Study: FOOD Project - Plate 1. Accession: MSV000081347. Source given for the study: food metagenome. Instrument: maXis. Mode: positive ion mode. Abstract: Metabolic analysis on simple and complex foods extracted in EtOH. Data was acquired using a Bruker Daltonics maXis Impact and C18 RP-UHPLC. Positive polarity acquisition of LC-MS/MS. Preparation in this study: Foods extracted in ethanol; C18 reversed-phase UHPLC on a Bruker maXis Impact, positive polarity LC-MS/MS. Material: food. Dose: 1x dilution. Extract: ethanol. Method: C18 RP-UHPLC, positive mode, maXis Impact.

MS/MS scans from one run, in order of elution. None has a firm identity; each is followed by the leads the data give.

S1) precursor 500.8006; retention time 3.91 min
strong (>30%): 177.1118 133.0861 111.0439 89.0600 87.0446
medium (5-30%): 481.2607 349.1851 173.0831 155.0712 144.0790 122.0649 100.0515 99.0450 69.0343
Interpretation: Low-mass fragments fit 155.0712 C8H11O3+, 99.0450 C5H7O2+, 89.0600 C4H9O2+, 87.0446 C4H7O2+, 69.0343 C4H5O+. Commonly read as 89.0600 (polyethylene glycol unit), though other structures fit. No formula scored well. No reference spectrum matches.

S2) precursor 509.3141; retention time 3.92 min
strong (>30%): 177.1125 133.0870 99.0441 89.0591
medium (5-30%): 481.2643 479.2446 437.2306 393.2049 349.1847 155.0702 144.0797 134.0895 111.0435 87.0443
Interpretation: Low-mass fragments fit 133.0870 C6H13O3+, 89.0591 C4H9O2+, 87.0443 C4H7O2+. Commonly read as 133.0870 (polyethylene glycol unit), 89.0591 (polyethylene glycol unit), though other structures fit. No formula scored well. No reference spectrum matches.

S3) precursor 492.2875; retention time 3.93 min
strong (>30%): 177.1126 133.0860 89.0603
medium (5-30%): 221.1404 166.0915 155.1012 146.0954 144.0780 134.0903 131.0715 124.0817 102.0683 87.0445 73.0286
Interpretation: Low-mass fragments fit 131.0715 C6H11O3+, 89.0603 C4H9O2+, 87.0445 C4H7O2+, 73.0286 C3H5O2+. Commonly read as 89.0603 (polyethylene glycol unit), though other structures fit. No formula scored well. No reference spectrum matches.

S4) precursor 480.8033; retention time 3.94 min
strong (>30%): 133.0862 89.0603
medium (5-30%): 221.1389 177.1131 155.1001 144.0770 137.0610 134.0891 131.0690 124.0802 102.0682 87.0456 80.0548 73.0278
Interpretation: Low-mass fragments fit 137.0610 C8H9O2+, 89.0603 C4H9O2+, 73.0278 C3H5O2+. Commonly read as 89.0603 (polyethylene glycol unit), though other structures fit. No formula scored well. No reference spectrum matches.

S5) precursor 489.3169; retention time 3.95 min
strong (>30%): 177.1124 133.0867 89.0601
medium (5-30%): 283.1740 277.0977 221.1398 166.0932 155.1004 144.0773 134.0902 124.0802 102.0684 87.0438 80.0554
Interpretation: Low-mass fragments fit 133.0867 C6H13O3+, 89.0601 C4H9O2+, 87.0438 C4H7O2+. Commonly read as 133.0867 (polyethylene glycol unit), 89.0601 (polyethylene glycol unit), though other structures fit. No formula scored well. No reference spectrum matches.

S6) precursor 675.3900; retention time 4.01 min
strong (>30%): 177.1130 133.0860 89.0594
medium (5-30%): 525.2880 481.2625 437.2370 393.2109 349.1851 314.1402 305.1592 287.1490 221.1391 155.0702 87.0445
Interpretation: Low-mass fragments fit 89.0594 C4H9O2+, 87.0445 C4H7O2+. Commonly read as 89.0594 (polyethylene glycol unit), though other structures fit. No formula scored well. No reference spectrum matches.

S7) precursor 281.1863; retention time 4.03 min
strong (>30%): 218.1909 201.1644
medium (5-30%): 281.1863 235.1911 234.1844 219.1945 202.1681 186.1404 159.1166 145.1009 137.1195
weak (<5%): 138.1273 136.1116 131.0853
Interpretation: Tentative formulas, best first: C15H25N2O3+, score 0.66. The first would be C15H24N2O3 as [M+H]+. Under C15H25N2O3+: main product ions: 159.1166 C12H15+, 145.1009 C11H13+, 138.1273 C9H16N+, 136.1116 C9H14N+, 131.0853 C10H11+. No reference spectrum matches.

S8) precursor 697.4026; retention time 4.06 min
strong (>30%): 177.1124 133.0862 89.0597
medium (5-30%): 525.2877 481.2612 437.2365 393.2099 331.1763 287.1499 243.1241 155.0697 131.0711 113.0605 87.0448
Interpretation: Low-mass fragments fit 131.0711 C6H11O3+, 113.0605 C6H9O2+, 89.0597 C4H9O2+, 87.0448 C4H7O2+. Commonly read as 89.0597 (polyethylene glycol unit), though other structures fit. No formula scored well. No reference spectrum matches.

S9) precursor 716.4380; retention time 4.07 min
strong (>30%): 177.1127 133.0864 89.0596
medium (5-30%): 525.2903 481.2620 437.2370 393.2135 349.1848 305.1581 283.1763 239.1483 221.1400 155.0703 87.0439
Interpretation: Low-mass fragments fit 89.0596 C4H9O2+, 87.0439 C4H7O2+. Commonly read as 89.0596 (polyethylene glycol unit), though other structures fit. No formula scored well. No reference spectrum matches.

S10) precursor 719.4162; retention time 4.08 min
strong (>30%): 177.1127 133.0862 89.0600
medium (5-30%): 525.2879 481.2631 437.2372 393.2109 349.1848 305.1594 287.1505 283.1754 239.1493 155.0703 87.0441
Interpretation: Low-mass fragments fit 89.0600 C4H9O2+, 87.0441 C4H7O2+. Commonly read as 89.0600 (polyethylene glycol unit), though other structures fit. No formula scored well. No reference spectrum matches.

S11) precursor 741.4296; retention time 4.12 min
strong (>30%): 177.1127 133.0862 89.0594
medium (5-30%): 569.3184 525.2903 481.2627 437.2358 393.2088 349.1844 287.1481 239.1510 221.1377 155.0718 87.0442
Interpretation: Low-mass fragments fit 89.0594 C4H9O2+, 87.0442 C4H7O2+. Commonly read as 89.0594 (polyethylene glycol unit), though other structures fit. No formula scored well. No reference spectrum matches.

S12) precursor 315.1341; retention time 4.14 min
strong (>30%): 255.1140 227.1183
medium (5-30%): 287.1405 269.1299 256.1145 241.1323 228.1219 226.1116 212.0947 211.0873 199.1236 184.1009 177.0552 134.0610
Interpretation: Tentatively C=CC1=C(C)C(=O)NC1=Cc1[nH]c(C=O)c(CCC(=O)O)c1C or a related isomer (C17H18N2O4, [M+H]+). Likely class: Tetrapyrroles and derivatives. (p = 0.51).
Peaks:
- 134.0610 C8H8NO+
- 177.0552 C10H9O3+
- 199.1236 C13H15N2+
- 211.0873 C13H11N2O+
- 212.0947 C13H12N2O+•
- 227.1183 C14H15N2O+
- 255.1140 C15H15N2O2+
- 269.1299 C16H17N2O2+
- 287.1405 C16H19N2O3+
Ranked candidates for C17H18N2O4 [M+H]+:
- 41% C=CC1=C(C)C(=O)NC1=Cc1[nH]c(C=O)c(CCC(=O)O)c1C
- 23% C=CC1=C(C)C(=Cc2[nH]c(C=O)c(CCC(=O)O)c2C)NC1=O
- 36% none of these

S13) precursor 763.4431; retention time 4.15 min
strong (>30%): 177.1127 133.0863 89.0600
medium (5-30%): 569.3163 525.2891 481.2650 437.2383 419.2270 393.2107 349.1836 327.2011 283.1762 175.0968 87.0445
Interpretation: Low-mass fragments fit 89.0600 C4H9O2+, 87.0445 C4H7O2+. Commonly read as 89.0600 (polyethylene glycol unit), though other structures fit. No formula scored well. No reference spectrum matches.

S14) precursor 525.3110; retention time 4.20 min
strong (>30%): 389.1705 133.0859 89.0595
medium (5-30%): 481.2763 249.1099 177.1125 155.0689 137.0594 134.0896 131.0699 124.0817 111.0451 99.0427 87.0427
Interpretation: Low-mass fragments fit 111.0451 C6H7O2+, 89.0595 C4H9O2+. Commonly read as 89.0595 (polyethylene glycol unit), though other structures fit. No formula scored well. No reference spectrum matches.

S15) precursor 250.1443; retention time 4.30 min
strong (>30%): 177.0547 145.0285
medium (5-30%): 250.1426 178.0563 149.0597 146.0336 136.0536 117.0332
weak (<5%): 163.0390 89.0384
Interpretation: Ion formula C14H20NO3+; adduct and structure open. Likely class: Cinnamic acids and derivatives. (p = 1.00).
Peaks:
- 117.0332 C8H5O+
- 149.0597 C9H9O2+
- 163.0390 C9H7O3+
- 177.0547 C10H9O3+
- 250.1426 C14H20NO3+ precursor

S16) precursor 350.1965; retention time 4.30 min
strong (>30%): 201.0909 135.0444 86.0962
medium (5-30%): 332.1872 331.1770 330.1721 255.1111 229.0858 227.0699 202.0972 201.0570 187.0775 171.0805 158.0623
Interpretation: Likely formula C19H27NO5 ([M+H]+, ion C19H28NO5+). Likely class: Benzodioxoles. (p = 0.84).
Peaks:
- 86.0962 C5H12N+
- 135.0444 C8H7O2+
- 171.0805 C12H11O+
- 201.0909 C13H13O2+
- 332.1872 C19H26NO4+
Ranked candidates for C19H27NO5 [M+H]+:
- 19% O=C(CCCCC(O)C(O)c1ccc2c(c1)OCO2)N1CCCCC1 (in silico)
- 81% none of these

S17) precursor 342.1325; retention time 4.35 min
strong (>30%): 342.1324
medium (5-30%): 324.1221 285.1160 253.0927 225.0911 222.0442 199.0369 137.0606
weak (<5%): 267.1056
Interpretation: Best ion formula, uncertain: C17H21NNaO5+. (p = 0.82).
Peaks:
- 137.0606 C8H9O2+
- 199.0369 C10H8NaO3+
- 225.0911 C15H13O2+
- 324.1221 C17H19NNaO4+
- 342.1324 C17H21NNaO5+ precursor

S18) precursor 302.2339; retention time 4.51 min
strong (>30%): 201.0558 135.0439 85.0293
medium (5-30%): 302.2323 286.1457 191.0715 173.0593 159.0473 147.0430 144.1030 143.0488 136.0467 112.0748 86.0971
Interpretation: Best ion formula, uncertain: C16H32NO4+. (p = 0.56).
Peaks:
- 85.0293 C4H5O2+
- 86.0971 C5H12N+
- 135.0439 C8H7O2+
- 144.1030 C7H14NO2+
- 302.2323 C16H32NO4+ precursor

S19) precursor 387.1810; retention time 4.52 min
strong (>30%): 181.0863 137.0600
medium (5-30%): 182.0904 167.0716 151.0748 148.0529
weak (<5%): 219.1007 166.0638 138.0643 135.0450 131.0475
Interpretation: Likely formula C22H26O6 ([M+H]+, ion C22H27O6+). (p = 0.78).
Peaks:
- 137.0600 C8H9O2+
- 151.0748 C9H11O2+
- 167.0716 C9H11O3+
- 181.0863 C10H13O3+
- 219.1007 C13H15O3+

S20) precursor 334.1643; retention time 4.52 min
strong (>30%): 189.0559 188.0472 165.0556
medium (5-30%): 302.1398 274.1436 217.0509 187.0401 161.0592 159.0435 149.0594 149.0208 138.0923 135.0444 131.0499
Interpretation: Tentatively COC(c1ccc2c(c1)OCO2)C(O)C=CC(=O)N1CCCCC1 (C18H23NO5, [M+H]+). Likely class: Benzodioxoles. (p = 0.55).
Peaks:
- 131.0499 C9H7O+
- 135.0444 C8H7O2+
- 138.0923 C8H12NO+
- 149.0594 C9H9O2+
- 159.0435 C10H7O2+
- 161.0592 C10H9O2+
- 165.0556 C9H9O3+
- 187.0401 C11H7O3+
- 188.0472 C11H8O3+•
- 189.0559 C11H9O3+
- 217.0509 C12H9O4+
- 274.1436 C16H20NO3+
- 302.1398 C17H20NO4+
Ranked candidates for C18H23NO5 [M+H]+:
- 55% COC(c1ccc2c(c1)OCO2)C(O)C=CC(=O)N1CCCCC1
- 45% none of these

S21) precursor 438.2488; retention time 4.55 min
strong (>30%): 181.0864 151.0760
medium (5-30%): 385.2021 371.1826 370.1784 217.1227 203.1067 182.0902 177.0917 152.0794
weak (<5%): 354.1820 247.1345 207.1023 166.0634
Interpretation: Tentatively COc1ccc(CC(CO)C(CO)Cc2cc(OC)c(OC)c(OC)c2)cc1OC (C23H32O7, [M+NH4]+). (p = 0.67).
Peaks:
- 151.0760 C9H11O2+
- 177.0917 C11H13O2+
- 181.0864 C10H13O3+
- 203.1067 C13H15O2+
- 207.1023 C12H15O3+
- 217.1227 C14H17O2+
- 247.1345 C15H19O3+
- 370.1784 C22H26O5+•
- 385.2021 C23H29O5+
Ranked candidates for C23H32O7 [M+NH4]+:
- 67% COc1ccc(CC(CO)C(CO)Cc2cc(OC)c(OC)c(OC)c2)cc1OC
- 33% none of these

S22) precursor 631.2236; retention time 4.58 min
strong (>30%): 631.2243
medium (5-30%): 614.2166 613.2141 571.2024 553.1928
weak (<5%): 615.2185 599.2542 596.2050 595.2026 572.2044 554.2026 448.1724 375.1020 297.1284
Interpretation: Losses from the precursor: H2O to 613.2141, 2 H2O to 595.2026, C2H4O2 to 571.2024. No formula scored well. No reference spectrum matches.

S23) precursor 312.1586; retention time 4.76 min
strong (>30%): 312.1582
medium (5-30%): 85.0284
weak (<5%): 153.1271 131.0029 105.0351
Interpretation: Tentatively COc1cc(CCC=CC(=O)N2CCCCC2)ccc1O (C17H23NO3, [M+Na]+). Likely class: Phenols. This ion alone may not settle the call. (p = 0.54).
Peaks:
- 85.0284 C4H5O2+
- 153.1271 C10H17O+
- 312.1582 C17H23NNaO3+ precursor

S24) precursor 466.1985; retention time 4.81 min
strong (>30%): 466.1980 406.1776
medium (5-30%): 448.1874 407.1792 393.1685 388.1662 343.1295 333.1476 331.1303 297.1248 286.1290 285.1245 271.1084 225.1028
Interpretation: Likely formula C25H27N3O6 ([M+H]+, ion C25H28N3O6+). Likely class: Tetrapyrroles and derivatives. (p = 0.73).
Peaks:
- 225.1028 C14H13N2O+
- 271.1084 C15H15N2O3+
- 285.1245 C16H17N2O3+
- 297.1248 C17H17N2O3+
- 331.1303 C17H19N2O5+
- 343.1295 C18H19N2O5+
- 388.1662 C23H22N3O3+
- 406.1776 C23H24N3O4+
- 448.1874 C25H26N3O5+
- 466.1980 C25H28N3O6+ precursor
Ranked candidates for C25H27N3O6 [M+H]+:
- 30% C=CC1=C(C)C(=Cc2[nH]c(C=C3NC(=O)C(C)=C3CCC(=O)O)c(CCC(=O)O)c2C)NC1=O
- 30% Uroerythrin, C=CC1=C(C)C(=O)N=C1C=c1[nH]c(=Cc2[nH]c(O)c(C)c2CCC(=O)O)c(CCC(=O)O)c1C
- 40% none of these

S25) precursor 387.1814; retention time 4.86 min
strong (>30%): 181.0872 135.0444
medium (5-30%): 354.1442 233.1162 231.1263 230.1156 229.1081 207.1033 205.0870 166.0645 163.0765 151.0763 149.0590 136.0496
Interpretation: Likely formula C22H26O6 ([M+H]+, ion C22H27O6+). (p = 0.75).
Peaks:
- 135.0444 C8H7O2+
- 151.0763 C9H11O2+
- 163.0765 C10H11O2+
- 181.0872 C10H13O3+
- 205.0870 C12H13O3+
- 207.1033 C12H15O3+
- 229.1081 C11H17O5+
Ranked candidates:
- 20% Burseran, COc1cc(CC2COCC2Cc2ccc3c(c2)OCO3)cc(OC)c1OC as [M+H]+
- 18% dihydroclusin, COc1cc(CC(CO)C(CO)Cc2ccc3c(c2)OCO3)cc(OC)c1OC as [M+H-H2O]+
- 62% none of these

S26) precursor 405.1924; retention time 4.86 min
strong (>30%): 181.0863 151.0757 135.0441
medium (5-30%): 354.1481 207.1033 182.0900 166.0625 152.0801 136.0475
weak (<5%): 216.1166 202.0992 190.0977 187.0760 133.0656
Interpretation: Tentatively dihydroclusin, COc1cc(CC(CO)C(CO)Cc2ccc3c(c2)OCO3)cc(OC)c1OC (C22H28O7, [M+H]+). (p = 0.68).
Peaks:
- 133.0656 C9H9O+
- 135.0441 C8H7O2+
- 151.0757 C9H11O2+
- 181.0863 C10H13O3+
- 187.0760 C12H11O2+
- 207.1033 C12H15O3+
Ranked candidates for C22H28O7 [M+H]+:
- 68% dihydroclusin, COc1cc(CC(CO)C(CO)Cc2ccc3c(c2)OCO3)cc(OC)c1OC
- 32% none of these

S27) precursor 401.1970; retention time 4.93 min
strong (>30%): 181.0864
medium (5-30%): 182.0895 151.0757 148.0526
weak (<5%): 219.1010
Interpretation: Likely formula C23H28O6 ([M+H]+, ion C23H29O6+). (p = 0.75).
Peaks:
- 151.0757 C9H11O2+
- 181.0864 C10H13O3+

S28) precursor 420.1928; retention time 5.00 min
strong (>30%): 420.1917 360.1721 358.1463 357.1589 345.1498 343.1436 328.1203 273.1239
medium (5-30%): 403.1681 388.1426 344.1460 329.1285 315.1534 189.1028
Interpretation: Likely formula C24H25N3O4 ([M+H]+, ion C24H26N3O4+). (p = 0.73).
Peaks:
- 189.1028 C11H13N2O+
- 273.1239 C15H17N2O3+
- 328.1203 C21H16N2O2+•
- 329.1285 C21H17N2O2+
- 343.1436 C22H19N2O2+
- 345.1498 C23H21O3+
- 357.1589 C23H21N2O2+
- 358.1463 C23H20NO3+
- 360.1721 C22H22N3O2+
- 388.1426 C23H20N2O4+•
- 403.1681 C24H23N2O4+
- 420.1917 C24H26N3O4+ precursor

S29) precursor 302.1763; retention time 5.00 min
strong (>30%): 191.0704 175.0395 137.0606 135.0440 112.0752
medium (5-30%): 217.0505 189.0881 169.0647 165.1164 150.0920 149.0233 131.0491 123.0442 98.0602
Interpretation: Likely formula C18H23NO3 ([M+H]+, ion C18H24NO3+). (p = 0.76).
Peaks:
- 98.0602 C5H8NO+
- 112.0752 C6H10NO+
- 123.0442 C7H7O2+
- 131.0491 C9H7O+
- 135.0440 C8H7O2+
- 137.0606 C8H9O2+
- 149.0233 C8H5O3+
- 150.0920 C9H12NO+
- 169.0647 C12H9O+
- 175.0395 C10H7O3+
- 191.0704 C11H11O3+
Ranked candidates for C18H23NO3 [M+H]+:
- 5% O=C(C=CCCCCc1ccc2c(c1)OCO2)N1CCCC1
- 5% 7-(1,3-benzodioxol-5-yl)-N-isobutyl-2,6-heptadienamide, CC(C)CNC(=O)C=CCCC=Cc1ccc2c(c1)OCO2
- 90% none of these
